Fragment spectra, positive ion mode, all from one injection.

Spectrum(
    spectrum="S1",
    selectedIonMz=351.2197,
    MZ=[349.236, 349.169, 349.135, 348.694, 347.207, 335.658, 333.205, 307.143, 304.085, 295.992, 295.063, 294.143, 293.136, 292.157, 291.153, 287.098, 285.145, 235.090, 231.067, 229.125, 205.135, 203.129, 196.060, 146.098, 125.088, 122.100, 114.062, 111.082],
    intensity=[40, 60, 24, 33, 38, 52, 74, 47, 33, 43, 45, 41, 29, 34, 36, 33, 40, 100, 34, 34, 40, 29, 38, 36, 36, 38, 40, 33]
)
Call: Ion formula probably C20H31O5+. A better scan would help confirm this. RT 3.4 min.

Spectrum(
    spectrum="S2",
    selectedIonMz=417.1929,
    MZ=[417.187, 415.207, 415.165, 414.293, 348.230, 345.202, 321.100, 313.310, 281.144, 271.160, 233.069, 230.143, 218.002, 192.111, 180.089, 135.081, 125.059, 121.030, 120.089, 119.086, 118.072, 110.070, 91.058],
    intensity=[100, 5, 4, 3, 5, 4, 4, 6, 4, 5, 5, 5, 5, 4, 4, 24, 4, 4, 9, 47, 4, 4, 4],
    assignment=["precursor", "", "", "", "", "C21H29O4+ loss of C2O3", "", "", "", "", "", "", "", "", "", "C9H11O+", "C7H9O2+", "", "", "C9H11+", "", "", ""]
)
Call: Ion formula probably C23H29O7+. A better scan would help confirm this. Confidence 0.77. RT 5.2 min.

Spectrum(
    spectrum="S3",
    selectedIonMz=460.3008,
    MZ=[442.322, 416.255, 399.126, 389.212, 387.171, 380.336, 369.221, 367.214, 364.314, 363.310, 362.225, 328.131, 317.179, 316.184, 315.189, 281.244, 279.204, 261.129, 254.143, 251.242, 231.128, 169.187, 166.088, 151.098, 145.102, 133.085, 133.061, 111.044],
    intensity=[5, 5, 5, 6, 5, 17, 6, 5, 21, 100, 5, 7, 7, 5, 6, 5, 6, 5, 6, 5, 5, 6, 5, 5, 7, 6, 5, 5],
    assignment=["", "", "", "", "", "", "", "", "", "C20H43O5+ loss of H4NO3P", "", "", "", "C12H31NO6P+", "C13H32O6P+", "C18H33O2+", "", "", "", "", "", "", "", "", "", "C6H13O3+", "", "C6H7O2+"]
)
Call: Ion formula probably C20H47NO8P+. Another ion of the same compound would help confirm this. Confidence 0.58. RT 6.4 min.

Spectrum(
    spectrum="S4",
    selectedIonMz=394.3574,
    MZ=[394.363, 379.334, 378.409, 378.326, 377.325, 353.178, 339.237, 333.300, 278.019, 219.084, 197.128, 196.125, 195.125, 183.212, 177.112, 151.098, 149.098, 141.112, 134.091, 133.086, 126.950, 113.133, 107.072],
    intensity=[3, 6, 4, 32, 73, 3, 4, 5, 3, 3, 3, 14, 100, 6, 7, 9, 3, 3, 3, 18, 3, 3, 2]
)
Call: Ion C21H48NO5+, likely [M+NH4]+ of C21H44O5; structure open. RT 6.8 min.

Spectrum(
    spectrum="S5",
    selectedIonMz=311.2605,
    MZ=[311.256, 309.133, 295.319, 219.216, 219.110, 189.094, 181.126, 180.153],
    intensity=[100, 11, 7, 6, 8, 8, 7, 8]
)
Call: Ion formula probably C19H35O3+. A better scan would help confirm this. RT 6.8 min.

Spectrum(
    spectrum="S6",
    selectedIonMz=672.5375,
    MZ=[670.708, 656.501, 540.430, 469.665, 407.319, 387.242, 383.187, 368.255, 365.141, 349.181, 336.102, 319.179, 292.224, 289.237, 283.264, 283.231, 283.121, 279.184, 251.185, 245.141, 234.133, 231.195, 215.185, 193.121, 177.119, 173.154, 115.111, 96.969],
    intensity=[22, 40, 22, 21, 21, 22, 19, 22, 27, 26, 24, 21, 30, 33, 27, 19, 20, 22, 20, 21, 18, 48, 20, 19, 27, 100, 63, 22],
    assignment=["", "C35H71NNaO8+ loss of CH4", "", "", "", "", "", "", "", "", "", "", "", "C16H33O4+", "C18H35O2+", "", "", "", "C12H27O5+", "", "C10H20NO5+", "C13H27O3+", "", "", "", "C10H21O2+", "C7H15O+", ""]
)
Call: Ion formula probably C36H75NNaO8+. Another ion of the same compound would help confirm this. Confidence 0.61. RT 6.9 min.

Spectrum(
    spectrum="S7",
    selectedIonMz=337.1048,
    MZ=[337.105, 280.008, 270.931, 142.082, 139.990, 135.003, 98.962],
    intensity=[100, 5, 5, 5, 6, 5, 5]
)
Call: Ion formula probably C20H17O5+. Possibly formed in the source. RT 7.9 min.

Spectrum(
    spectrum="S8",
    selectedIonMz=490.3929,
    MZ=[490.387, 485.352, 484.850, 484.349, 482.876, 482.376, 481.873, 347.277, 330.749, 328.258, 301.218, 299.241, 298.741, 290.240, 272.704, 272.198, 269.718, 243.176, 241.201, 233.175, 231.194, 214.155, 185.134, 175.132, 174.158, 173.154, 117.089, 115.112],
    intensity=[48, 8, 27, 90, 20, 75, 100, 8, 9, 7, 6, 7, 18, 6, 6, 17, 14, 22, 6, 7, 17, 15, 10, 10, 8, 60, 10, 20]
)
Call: Ion formula probably C30H52NO4+. A better scan would help confirm this. Some main peaks are unassigned, so the spectrum may be mixed. RT 8.0 min.

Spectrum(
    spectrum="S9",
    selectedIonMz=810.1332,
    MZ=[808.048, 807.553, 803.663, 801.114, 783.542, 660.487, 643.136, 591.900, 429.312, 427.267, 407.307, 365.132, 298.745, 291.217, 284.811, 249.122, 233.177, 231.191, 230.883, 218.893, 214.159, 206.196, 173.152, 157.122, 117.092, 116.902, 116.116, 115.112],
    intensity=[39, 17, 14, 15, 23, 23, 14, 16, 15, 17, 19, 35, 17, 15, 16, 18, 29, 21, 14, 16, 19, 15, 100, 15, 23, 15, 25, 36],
    assignment=["", "", "", "", "", "", "", "", "", "", "C21H39N6O2+", "", "", "", "", "", "", "C9H23N6O+", "", "CHO7P2S+", "", "C8H24N5O+", "", "C9H17O2+", "C6H13O2+", "", "C5H14N3+", "C7H15O+"]
)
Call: Ion formula probably C23H39N7O17P3S+. Confidence 0.66. RT 9.2 min.
Candidates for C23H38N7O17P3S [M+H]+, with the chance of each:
  Acetyl-CoA, CC(=O)SCCNC(=O)CCNC(=O)C(O)C(C)(C)COP(=O)(O)OP(=O)(O)OCC1OC(n2cnc3c(N)ncnc32)C(O)C1OP(=O)(O)O, p=0.26
  not listed, p=0.74

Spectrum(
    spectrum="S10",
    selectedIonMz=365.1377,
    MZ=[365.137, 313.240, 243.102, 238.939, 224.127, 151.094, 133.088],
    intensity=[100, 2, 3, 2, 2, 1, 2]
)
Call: Ion formula probably C20H22NaO5+. A better scan would help confirm this. RT 9.3 min.

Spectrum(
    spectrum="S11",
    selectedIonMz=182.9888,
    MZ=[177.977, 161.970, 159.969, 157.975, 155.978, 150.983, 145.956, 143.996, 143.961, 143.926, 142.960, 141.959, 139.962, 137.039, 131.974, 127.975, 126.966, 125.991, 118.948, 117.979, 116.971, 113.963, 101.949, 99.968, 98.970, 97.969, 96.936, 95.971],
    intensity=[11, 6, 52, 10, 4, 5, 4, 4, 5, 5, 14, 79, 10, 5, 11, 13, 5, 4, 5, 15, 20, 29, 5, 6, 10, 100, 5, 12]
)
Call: Reads as inorganic or metal-containing ion. Confidence 0.80. RT 9.9 min.

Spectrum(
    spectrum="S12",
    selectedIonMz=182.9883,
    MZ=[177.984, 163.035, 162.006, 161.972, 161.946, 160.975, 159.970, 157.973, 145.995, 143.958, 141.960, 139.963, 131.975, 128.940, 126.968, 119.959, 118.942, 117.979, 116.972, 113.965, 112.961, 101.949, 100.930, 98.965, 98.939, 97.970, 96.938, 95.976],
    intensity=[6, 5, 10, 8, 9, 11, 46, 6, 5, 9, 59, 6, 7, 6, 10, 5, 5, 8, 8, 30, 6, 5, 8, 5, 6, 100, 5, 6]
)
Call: Reads as inorganic or metal-containing ion. Confidence 0.80. RT 10.0 min.

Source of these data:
Organism or sample type: Homo sapiens
Instrument: maXis
Material: skin swab
Title: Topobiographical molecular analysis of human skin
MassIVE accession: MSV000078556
